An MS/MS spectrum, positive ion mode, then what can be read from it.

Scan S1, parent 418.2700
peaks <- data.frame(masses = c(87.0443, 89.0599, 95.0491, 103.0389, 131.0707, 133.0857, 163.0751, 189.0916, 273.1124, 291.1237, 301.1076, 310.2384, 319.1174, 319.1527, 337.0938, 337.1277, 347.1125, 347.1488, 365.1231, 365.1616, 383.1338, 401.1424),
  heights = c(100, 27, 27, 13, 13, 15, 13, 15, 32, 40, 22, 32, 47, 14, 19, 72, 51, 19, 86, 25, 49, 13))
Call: Low-mass fragments fit 131.0707 C6H11O3+, 103.0389 C4H7O3+, 95.0491 C6H7O+, 89.0599 C4H9O2+, 87.0443 C4H7O2+. Commonly read as 89.0599 (polyethylene glycol unit), though other structures fit. Formula: undetermined. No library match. Retention time: 226 s.

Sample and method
Source given for the study: environmental samples
Instrument: Q Exactive
Study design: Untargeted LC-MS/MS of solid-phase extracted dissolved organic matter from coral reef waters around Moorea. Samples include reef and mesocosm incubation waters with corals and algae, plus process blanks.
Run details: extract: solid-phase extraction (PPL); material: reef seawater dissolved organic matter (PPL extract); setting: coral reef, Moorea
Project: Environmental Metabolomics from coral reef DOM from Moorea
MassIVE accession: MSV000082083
